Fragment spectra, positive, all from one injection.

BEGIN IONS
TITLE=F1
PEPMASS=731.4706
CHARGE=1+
79.0548 7 C6H7+
81.0705 14 C6H9+
83.0861 11 C6H11+
87.0446 26 C4H7O2+
89.0602 8
93.0704 8 C7H9+
95.0860 16 C7H11+
97.0652 10 C6H9O+
97.1015 13 C7H13+
99.0809 16 C6H11O+
107.0859 12 C8H11+
109.1016 17 C8H13+
111.0808 6 C7H11O+
115.0757 28 C6H11O2+
117.0912 50 C6H13O2+
119.0871 8
121.1015 7
123.0807 8
125.0962 25
127.1118 8 C8H15O+
133.1013 7
149.0254 7
149.0962 6
153.0910 6 C9H13O2+
175.0502 13
175.1354 17
189.1135 16
193.0608 39
211.0716 6
213.1153 7
227.1275 30 C12H19O4+
233.0922 6
251.1028 6
307.1649 100
308.1682 20
447.3453 6 C28H47O4+
END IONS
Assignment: Best ion formula, uncertain: C42H67O10+. This spectrum alone may not be enough to confirm it. Confidence 0.63. Elutes at 5.3 min.

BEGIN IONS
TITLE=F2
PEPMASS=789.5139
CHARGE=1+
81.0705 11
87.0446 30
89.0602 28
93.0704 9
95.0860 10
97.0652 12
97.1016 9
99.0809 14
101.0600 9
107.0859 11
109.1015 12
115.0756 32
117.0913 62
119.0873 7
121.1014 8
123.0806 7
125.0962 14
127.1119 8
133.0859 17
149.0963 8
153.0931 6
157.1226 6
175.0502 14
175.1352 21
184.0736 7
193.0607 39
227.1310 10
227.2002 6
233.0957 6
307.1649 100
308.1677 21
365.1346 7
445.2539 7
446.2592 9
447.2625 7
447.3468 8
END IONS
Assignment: Small ions: 157.1226 C9H17O2+, 127.1119 C8H15O+, 117.0913 C6H13O2+, 115.0756 C6H11O2+, 109.1015 C8H13+, 107.0859 C8H11+, 101.0600 C5H9O2+, 99.0809 C6H11O+, 97.1016 C7H13+, 97.0652 C6H9O+, 95.0860 C7H11+, 93.0704 C7H9+, 89.0602 C4H9O2+, 87.0446 C4H7O2+, 81.0705 C6H9+. Elutes at 5.3 min.

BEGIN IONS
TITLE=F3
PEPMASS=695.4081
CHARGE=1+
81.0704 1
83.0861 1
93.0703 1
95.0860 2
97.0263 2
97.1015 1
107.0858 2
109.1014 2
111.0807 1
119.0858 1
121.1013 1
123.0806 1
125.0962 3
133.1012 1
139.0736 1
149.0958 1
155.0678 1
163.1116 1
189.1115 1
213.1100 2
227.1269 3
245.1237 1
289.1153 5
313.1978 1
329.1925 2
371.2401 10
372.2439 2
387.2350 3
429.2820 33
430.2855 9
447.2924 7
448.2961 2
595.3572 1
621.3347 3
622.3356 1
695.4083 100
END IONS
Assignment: Small ions: 109.1014 C8H13+, 107.0858 C8H11+, 95.0860 C7H11+. Elutes at 5.1 min.

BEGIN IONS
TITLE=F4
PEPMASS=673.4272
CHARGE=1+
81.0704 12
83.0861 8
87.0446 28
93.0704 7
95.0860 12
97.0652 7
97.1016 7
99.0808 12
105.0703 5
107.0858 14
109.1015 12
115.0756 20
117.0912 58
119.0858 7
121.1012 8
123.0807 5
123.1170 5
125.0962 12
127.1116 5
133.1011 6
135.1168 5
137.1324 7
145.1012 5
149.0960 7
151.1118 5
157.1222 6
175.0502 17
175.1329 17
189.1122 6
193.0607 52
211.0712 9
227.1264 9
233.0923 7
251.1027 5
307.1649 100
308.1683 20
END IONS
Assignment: Small ions: 151.1118 C10H15O+, 145.1012 C11H13+, 137.1324 C10H17+, 135.1168 C10H15+, 123.1170 C9H15+, 119.0858 C9H11+, 117.0912 C6H13O2+, 115.0756 C6H11O2+, 109.1015 C8H13+, 107.0858 C8H11+, 105.0703 C8H9+, 99.0808 C6H11O+, 97.1016 C7H13+, 97.0652 C6H9O+, 95.0860 C7H11+, 93.0704 C7H9+, 87.0446 C4H7O2+, 83.0861 C6H11+, 81.0704 C6H9+. Elutes at 5.2 min.

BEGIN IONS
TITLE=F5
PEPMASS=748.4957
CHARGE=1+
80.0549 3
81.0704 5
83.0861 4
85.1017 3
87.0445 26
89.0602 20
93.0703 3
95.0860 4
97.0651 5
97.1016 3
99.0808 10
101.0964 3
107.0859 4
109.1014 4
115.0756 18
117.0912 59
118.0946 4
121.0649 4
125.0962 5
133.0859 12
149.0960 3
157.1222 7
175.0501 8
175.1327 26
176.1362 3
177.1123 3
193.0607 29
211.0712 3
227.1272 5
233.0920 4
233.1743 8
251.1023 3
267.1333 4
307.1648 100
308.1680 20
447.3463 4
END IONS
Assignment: Small ions: 117.0912 C6H13O2+, 115.0756 C6H11O2+, 99.0808 C6H11O+, 89.0602 C4H9O2+, 87.0445 C4H7O2+, 81.0704 C6H9+. Formula candidates: C37H70N3O12+ 0.10. Elutes at 5.3 min.

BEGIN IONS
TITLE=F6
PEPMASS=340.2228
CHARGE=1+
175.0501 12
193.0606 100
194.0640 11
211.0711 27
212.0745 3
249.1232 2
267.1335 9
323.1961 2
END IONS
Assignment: Ion C17H30N3O4+, likely [M+NH4]+ of C17H26N2O4; structure open. Some main peaks are unassigned, so the spectrum may be mixed. Elutes at 5.2 min.

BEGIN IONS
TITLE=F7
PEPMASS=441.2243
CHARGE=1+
81.0704 2
83.0861 2
89.0601 2
93.0704 2
95.0859 3
107.0858 2
109.1015 8 C8H13+
111.1171 2
113.0601 2
125.0962 2
127.1118 15 C8H15O+
128.1151 3
133.0415 2
149.0233 10 C8H5O3+
161.0728 2
167.1042 54 C8H16NaO2+
168.1077 4
169.1202 3
171.0053 3
189.0157 23 C8H6NaO4+
190.0188 2
247.0965 2
315.1200 86 C16H20NaO5+
316.1233 16
317.1353 13 C16H22NaO5+
441.2244 100 C24H34NaO6+ (precursor)
END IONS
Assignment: Ion C24H34NaO6+, likely [M+Na]+ of C24H34O6; structure open. Confidence 0.75. Elutes at 5.3 min.
Structure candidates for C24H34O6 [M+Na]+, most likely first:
  bis(2-ethyl-5-oxohexyl) benzene-1,2-dicarboxylate, CCC(CCC(C)=O)COC(=O)c1ccccc1C(=O)OCC(CC)CCC(C)=O, p=0.46
  dioctanoyl benzene-1,2-dicarboxylate, CCCCCCCC(=O)OC(=O)c1ccccc1C(=O)OC(=O)CCCCCCC, p=0.05
  bis(2-ethylhexanoyl) benzene-1,2-dicarboxylate, CCCCC(CC)C(=O)OC(=O)c1ccccc1C(=O)OC(=O)C(CC)CCCC, p=0.04
  not listed, p=0.45

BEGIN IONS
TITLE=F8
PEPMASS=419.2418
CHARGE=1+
81.0705 3
83.0861 5 C6H11+
95.0860 3
97.0652 3
109.1015 41 C8H13+
110.1048 4
111.1171 3
123.0806 3
125.0962 2
127.1119 100 C8H15O+
128.1151 8
129.1273 2
141.0909 3
145.1223 7 C8H17O2+
146.9817 4
149.0233 30 C8H5O3+
150.0266 2
167.0338 2
321.1433 4
END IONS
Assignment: Best ion formula, uncertain: C24H35O6+. Confidence 0.65. Elutes at 5.3 min.

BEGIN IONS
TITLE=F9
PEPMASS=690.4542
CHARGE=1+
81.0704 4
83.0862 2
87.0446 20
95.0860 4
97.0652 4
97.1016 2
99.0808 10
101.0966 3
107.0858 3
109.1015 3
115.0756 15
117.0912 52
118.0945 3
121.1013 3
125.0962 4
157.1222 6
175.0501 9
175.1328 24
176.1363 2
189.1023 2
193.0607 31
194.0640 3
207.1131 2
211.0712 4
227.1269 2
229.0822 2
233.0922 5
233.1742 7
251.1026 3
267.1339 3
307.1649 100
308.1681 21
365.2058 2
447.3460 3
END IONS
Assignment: Small ions: 157.1222 C9H17O2+, 117.0912 C6H13O2+, 115.0756 C6H11O2+, 99.0808 C6H11O+, 87.0446 C4H7O2+. Elutes at 5.1 min.

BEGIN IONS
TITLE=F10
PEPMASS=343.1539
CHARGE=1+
95.0496 2
105.0338 77 C7H5O+
106.0371 7
163.0752 100 C10H11O2+
164.0786 14
END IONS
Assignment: Tentatively Di(propylene glycol) dibenzoate, CC(COCC(C)OC(=O)c1ccccc1)OC(=O)c1ccccc1 (C20H22O5, [M+H]+). Class: Benzene and substituted derivatives. Confidence 0.61. Elutes at 5.3 min.
Structure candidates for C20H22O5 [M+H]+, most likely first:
  Di(propylene glycol) dibenzoate, CC(COCC(C)OC(=O)c1ccccc1)OC(=O)c1ccccc1, p=0.61
  2-(2-benzoyloxypropoxy)propyl benzoate, CC(COC(=O)c1ccccc1)OCC(C)OC(=O)c1ccccc1, p=0.11
  3-(3-benzoyloxypropoxy)propyl benzoate, O=C(OCCCOCCCOC(=O)c1ccccc1)c1ccccc1, p=0.10
  2-(1-benzoyloxypropan-2-yloxy)propyl benzoate, CC(COC(=O)c1ccccc1)OC(C)COC(=O)c1ccccc1, p=0.09
  not listed, p=0.09

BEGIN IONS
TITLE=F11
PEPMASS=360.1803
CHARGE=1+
105.0338 44 C7H5O+
106.0370 4
163.0751 100 C10H11O2+
164.0785 13
END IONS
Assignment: Tentatively Di(propylene glycol) dibenzoate, CC(COCC(C)OC(=O)c1ccccc1)OC(=O)c1ccccc1 (C20H22O5, [M+NH4]+). Class: Benzene and substituted derivatives. Confidence 0.63. Elutes at 5.3 min.
Structure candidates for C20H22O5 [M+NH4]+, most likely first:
  Di(propylene glycol) dibenzoate, CC(COCC(C)OC(=O)c1ccccc1)OC(=O)c1ccccc1, p=0.63
  2-(2-benzoyloxypropoxy)propyl benzoate, CC(COC(=O)c1ccccc1)OCC(C)OC(=O)c1ccccc1, p=0.14
  2-(1-benzoyloxypropan-2-yloxy)propyl benzoate, CC(COC(=O)c1ccccc1)OC(C)COC(=O)c1ccccc1, p=0.06
  3-(3-benzoyloxypropoxy)propyl benzoate, O=C(OCCCOCCCOC(=O)c1ccccc1)c1ccccc1, p=0.04
  not listed, p=0.13

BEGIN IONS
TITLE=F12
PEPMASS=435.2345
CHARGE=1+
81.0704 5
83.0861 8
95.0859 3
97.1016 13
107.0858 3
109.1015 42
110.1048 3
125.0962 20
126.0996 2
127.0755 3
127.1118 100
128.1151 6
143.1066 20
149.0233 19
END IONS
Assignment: Small ions: 143.1066 C8H15O2+, 127.1118 C8H15O+, 109.1015 C8H13+, 97.1016 C7H13+, 83.0861 C6H11+. Formula candidates: C19H35N2O9+ 0.26. Elutes at 5.2 min.

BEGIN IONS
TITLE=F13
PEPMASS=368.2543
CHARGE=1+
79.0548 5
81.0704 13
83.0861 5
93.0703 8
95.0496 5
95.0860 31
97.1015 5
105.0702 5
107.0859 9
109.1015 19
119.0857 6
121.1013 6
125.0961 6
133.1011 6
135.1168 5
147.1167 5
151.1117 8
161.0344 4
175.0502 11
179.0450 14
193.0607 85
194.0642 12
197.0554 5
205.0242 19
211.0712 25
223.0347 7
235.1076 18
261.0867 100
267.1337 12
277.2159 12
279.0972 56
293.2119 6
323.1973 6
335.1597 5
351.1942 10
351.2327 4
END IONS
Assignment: Best ion formula, uncertain: C22H35NNaO2+. This ion alone may not settle the call. Elutes at 5.2 min.

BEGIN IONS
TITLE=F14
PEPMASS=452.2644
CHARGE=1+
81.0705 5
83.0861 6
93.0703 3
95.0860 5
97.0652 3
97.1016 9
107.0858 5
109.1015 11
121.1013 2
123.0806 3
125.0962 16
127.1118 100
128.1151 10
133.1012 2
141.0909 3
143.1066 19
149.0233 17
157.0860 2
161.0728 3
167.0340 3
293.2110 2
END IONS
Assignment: Formula candidates: C24H38NO7+ 0.75. Under C24H38NO7+: assigned ions: 149.0233 C8H5O3+, 143.1066 C8H15O2+, 127.1118 C8H15O+, 109.1015 C8H13+, 107.0858 C8H11+, 97.1016 C7H13+, 95.0860 C7H11+, 83.0861 C6H11+, 81.0705 C6H9+. Elutes at 5.2 min.

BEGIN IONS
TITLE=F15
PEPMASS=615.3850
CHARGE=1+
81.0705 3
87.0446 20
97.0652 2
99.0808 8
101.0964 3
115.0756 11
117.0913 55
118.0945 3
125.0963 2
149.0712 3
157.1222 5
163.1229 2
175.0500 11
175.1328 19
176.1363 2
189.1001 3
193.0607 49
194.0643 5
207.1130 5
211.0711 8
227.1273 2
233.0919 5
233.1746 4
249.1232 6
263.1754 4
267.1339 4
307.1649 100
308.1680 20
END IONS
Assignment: Small ions: 117.0913 C6H13O2+, 115.0756 C6H11O2+, 99.0808 C6H11O+, 87.0446 C4H7O2+. Elutes at 5.2 min.

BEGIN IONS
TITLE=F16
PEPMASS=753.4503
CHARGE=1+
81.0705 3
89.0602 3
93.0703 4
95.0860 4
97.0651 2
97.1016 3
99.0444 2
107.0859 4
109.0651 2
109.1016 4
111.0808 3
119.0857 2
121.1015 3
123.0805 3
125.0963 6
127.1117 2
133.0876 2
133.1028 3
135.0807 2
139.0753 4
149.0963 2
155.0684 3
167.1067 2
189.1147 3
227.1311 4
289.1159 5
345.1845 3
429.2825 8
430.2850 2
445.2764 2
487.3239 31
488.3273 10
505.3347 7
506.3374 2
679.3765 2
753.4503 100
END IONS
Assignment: Small ions: 127.1117 C8H15O+, 119.0857 C9H11+, 111.0808 C7H11O+, 109.1016 C8H13+, 109.0651 C7H9O+, 107.0859 C8H11+, 99.0444 C5H7O2+, 97.1016 C7H13+, 97.0651 C6H9O+, 95.0860 C7H11+, 93.0703 C7H9+, 89.0602 C4H9O2+, 81.0705 C6H9+. Elutes at 5.3 min.

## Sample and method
Listed for the study as a whole: Homo sapiens, environmental samples
Instrument: Orbitrap (Q-Exactive)
Study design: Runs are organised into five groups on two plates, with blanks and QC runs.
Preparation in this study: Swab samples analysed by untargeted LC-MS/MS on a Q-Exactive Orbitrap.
Sample metadata: material: swab
MassIVE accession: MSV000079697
